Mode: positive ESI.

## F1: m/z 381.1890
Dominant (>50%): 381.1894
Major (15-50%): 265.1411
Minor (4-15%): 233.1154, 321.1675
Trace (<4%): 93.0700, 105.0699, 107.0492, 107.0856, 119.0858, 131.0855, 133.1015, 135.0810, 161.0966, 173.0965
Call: Low-mass fragments fit 135.0810 C9H11O+, 131.0855 C10H11+, 119.0858 C9H11+, 107.0856 C8H11+, 107.0492 C7H7O+, 105.0699 C8H9+, 93.0700 C7H9+. RT 8.8 min.

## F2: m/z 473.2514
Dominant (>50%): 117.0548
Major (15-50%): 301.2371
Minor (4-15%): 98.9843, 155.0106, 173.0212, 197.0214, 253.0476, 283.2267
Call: Low-mass fragments fit 117.0548 C5H9O3+. RT 8.8 min.

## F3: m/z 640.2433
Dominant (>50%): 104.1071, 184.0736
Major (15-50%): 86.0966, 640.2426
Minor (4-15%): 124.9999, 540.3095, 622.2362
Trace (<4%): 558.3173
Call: Low-mass fragments fit 104.1071 C5H14NO+, 86.0966 C5H12N+. RT 8.8 min.

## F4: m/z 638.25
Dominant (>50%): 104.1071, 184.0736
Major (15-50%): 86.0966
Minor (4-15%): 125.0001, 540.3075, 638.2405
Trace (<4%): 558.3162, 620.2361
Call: Low-mass fragments fit 104.1071 C5H14NO+, 86.0966 C5H12N+. RT 8.8 min.

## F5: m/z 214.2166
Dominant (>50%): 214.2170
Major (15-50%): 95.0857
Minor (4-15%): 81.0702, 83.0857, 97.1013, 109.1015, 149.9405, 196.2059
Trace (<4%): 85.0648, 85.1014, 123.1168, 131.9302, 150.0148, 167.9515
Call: Low-mass fragments fit 97.1013 C7H13+, 85.1014 C6H13+, 85.0648 C5H9O+, 83.0857 C6H11+. RT 8.8 min.

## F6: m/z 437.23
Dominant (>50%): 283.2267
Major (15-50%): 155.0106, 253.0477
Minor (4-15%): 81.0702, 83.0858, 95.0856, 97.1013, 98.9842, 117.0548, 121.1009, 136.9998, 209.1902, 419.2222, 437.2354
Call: Low-mass fragments fit 121.1009 C9H13+, 117.0548 C5H9O3+, 97.1013 C7H13+, 95.0856 C7H11+, 83.0858 C6H11+, 81.0702 C6H9+. RT 8.9 min.

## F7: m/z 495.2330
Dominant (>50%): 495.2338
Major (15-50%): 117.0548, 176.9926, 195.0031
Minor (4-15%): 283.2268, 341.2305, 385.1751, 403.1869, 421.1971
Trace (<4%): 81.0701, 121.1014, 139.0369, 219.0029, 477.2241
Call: Low-mass fragments fit 121.1014 C9H13+, 117.0548 C5H9O3+, 81.0701 C6H9+. RT 9.0 min.

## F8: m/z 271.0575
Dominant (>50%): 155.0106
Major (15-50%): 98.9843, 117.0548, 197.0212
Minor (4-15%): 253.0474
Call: Low-mass fragments fit 117.0548 C5H9O3+. RT 9.0 min.

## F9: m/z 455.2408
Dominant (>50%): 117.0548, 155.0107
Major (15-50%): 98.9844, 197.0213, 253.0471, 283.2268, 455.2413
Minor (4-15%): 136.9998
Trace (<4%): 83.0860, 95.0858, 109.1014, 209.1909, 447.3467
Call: Low-mass fragments fit 117.0548 C5H9O3+. RT 9.0 min.

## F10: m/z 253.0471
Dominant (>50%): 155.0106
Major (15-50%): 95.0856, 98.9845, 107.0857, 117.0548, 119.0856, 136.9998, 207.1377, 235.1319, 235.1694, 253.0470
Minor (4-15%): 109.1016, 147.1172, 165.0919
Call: Low-mass fragments fit 117.0548 C5H9O3+, 95.0856 C7H11+. RT 9.0 min.

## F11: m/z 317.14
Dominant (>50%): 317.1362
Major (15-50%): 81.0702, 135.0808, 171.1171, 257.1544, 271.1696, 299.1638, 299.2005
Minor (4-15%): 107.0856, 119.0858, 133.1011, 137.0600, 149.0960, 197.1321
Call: Low-mass fragments fit 171.1171 C13H15+, 149.0960 C10H13O+, 137.0600 C8H9O2+, 135.0808 C9H11O+, 119.0858 C9H11+, 107.0856 C8H11+, 81.0702 C6H9+. RT 9.0 min.

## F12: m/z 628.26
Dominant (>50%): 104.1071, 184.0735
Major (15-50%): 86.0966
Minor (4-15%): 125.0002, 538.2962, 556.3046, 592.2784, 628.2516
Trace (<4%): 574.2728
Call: Low-mass fragments fit 104.1071 C5H14NO+, 86.0966 C5H12N+. RT 9.0 min.

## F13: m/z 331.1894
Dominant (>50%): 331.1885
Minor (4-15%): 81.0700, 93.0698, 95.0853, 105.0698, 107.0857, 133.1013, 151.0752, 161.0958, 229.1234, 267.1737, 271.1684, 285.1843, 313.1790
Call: Low-mass fragments fit 161.0958 C11H13O+, 107.0857 C8H11+, 105.0698 C8H9+, 95.0853 C7H11+, 93.0698 C7H9+, 81.0700 C6H9+. RT 9.0 min.

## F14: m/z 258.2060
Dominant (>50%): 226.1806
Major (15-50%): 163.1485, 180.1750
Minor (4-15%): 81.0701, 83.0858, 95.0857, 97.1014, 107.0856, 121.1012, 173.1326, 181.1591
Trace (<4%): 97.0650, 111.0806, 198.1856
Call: Low-mass fragments fit 97.1014 C7H13+, 95.0857 C7H11+, 83.0858 C6H11+, 81.0701 C6H9+. RT 9.1 min.

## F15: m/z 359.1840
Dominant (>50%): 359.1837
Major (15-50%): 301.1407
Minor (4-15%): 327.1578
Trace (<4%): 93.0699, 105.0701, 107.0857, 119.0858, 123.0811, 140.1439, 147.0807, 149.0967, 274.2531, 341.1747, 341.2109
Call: Low-mass fragments fit 149.0967 C10H13O+, 140.1439 C9H18N+, 119.0858 C9H11+, 107.0857 C8H11+, 105.0701 C8H9+, 93.0699 C7H9+. RT 9.1 min.

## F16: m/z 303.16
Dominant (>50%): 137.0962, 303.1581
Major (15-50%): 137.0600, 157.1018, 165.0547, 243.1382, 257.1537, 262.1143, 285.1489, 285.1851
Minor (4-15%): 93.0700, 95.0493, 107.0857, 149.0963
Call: Low-mass fragments fit 157.1018 C12H13+, 149.0963 C10H13O+, 137.0962 C9H13O+, 137.0600 C8H9O2+, 107.0857 C8H11+, 95.0493 C6H7O+, 93.0700 C7H9+. RT 9.2 min.

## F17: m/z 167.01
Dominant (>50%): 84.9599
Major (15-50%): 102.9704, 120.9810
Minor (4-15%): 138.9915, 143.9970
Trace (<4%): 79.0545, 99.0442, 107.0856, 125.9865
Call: Reads as calcium adduct ion (CaC3H8N2O2Na+). Confidence 0.86. RT 9.2 min.

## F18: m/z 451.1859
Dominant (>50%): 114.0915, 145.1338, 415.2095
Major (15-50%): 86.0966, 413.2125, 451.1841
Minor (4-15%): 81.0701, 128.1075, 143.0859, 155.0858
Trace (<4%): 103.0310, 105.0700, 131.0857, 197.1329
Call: Low-mass fragments fit 145.1338 C7H17N2O+, 143.0859 C11H11+, 128.1075 C7H14NO+, 114.0915 C6H12NO+, 86.0966 C5H12N+, 81.0701 C6H9+. RT 9.2 min.

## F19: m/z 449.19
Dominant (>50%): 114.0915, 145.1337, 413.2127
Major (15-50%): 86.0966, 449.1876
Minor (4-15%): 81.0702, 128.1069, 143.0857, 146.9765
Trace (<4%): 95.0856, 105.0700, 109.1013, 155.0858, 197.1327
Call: Low-mass fragments fit 145.1337 C7H17N2O+, 114.0915 C6H12NO+, 86.0966 C5H12N+, 81.0702 C6H9+. RT 9.2 min.

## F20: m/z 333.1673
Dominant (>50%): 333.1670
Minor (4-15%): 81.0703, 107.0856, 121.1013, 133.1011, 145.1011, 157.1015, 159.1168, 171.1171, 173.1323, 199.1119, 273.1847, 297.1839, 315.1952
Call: Low-mass fragments fit 173.1323 C13H17+, 171.1171 C13H15+, 159.1168 C12H15+, 157.1015 C12H13+, 121.1013 C9H13+, 107.0856 C8H11+, 81.0703 C6H9+. RT 9.2 min.

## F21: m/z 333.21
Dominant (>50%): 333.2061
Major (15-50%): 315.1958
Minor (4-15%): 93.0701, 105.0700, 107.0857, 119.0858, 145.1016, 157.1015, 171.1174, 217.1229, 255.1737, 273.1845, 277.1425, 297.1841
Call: Low-mass fragments fit 171.1174 C13H15+, 157.1015 C12H13+, 119.0858 C9H11+, 107.0857 C8H11+, 105.0700 C8H9+, 93.0701 C7H9+. RT 9.3 min.

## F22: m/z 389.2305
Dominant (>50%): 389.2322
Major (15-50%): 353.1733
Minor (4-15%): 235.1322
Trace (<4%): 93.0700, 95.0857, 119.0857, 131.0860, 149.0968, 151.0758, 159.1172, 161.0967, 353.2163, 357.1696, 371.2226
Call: Low-mass fragments fit 131.0860 C10H11+, 119.0857 C9H11+, 95.0857 C7H11+. RT 9.3 min.

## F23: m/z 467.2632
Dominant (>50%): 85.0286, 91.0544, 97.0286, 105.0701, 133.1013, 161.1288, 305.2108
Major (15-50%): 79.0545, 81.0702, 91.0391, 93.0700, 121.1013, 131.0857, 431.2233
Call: Low-mass fragments fit 161.1288 C7H17N2O2+, 131.0857 C10H11+, 121.1013 C9H13+, 105.0701 C8H9+, 97.0286 C5H5O2+, 93.0700 C7H9+, 91.0544 C7H7+, 91.0391 C3H7O3+, 85.0286 C4H5O2+, 81.0702 C6H9+, 79.0545 C6H7+. RT 9.3 min.

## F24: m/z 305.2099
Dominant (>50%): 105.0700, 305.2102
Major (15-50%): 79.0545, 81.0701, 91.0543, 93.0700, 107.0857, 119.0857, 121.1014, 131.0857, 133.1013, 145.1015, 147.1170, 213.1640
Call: Low-mass fragments fit 147.1170 C11H15+, 131.0857 C10H11+, 121.1014 C9H13+, 119.0857 C9H11+, 107.0857 C8H11+, 105.0700 C8H9+, 93.0700 C7H9+, 91.0543 C7H7+, 81.0701 C6H9+, 79.0545 C6H7+. RT 9.3 min.

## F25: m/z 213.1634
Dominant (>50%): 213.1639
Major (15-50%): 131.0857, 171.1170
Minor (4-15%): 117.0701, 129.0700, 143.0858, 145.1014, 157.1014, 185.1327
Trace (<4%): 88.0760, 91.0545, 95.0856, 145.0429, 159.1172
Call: Low-mass fragments fit 171.1170 C13H15+, 159.1172 C12H15+, 157.1014 C12H13+, 143.0858 C11H11+, 131.0857 C10H11+, 129.0700 C10H9+, 117.0701 C9H9+, 95.0856 C7H11+, 91.0545 C7H7+. RT 9.3 min.

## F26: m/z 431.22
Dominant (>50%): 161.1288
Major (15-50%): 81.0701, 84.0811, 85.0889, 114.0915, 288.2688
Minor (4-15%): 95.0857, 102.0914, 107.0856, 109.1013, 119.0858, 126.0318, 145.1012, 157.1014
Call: Low-mass fragments fit 161.1288 C7H17N2O2+, 157.1014 C12H13+, 119.0858 C9H11+, 114.0915 C6H12NO+, 109.1013 C8H13+, 107.0856 C8H11+, 102.0914 C5H12NO+, 95.0857 C7H11+, 84.0811 C5H10N+, 81.0701 C6H9+. RT 9.3 min.

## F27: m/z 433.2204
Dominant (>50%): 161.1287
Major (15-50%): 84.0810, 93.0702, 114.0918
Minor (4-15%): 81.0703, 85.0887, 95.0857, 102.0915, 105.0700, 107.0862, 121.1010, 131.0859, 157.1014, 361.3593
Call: Low-mass fragments fit 161.1287 C7H17N2O2+, 157.1014 C12H13+, 131.0859 C10H11+, 121.1010 C9H13+, 114.0918 C6H12NO+, 107.0862 C8H11+, 105.0700 C8H9+, 102.0915 C5H12NO+, 95.0857 C7H11+, 93.0702 C7H9+, 84.0810 C5H10N+, 81.0703 C6H9+. RT 9.3 min.

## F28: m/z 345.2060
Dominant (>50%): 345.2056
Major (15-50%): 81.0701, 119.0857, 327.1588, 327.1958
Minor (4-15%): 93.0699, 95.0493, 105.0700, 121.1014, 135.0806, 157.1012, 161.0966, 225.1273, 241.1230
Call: Low-mass fragments fit 157.1012 C12H13+, 135.0806 C9H11O+, 121.1014 C9H13+, 119.0857 C9H11+, 105.0700 C8H9+, 95.0493 C6H7O+, 93.0699 C7H9+, 81.0701 C6H9+. RT 9.4 min.

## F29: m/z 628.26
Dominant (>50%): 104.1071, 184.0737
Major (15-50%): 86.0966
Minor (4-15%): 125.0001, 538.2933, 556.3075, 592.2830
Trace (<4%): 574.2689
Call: Low-mass fragments fit 104.1071 C5H14NO+, 86.0966 C5H12N+. RT 9.4 min.

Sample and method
Source given for the study: environmental samples
Acquired on: Q Exactive
Sample: extract: PPL solid-phase extraction, methanol elution; latitude and longitude as deposited: 34.85 N, 121.44 W; material: seawater dissolved organic matter; method: C18 reverse phase, positive ESI, Q Exactive
Title: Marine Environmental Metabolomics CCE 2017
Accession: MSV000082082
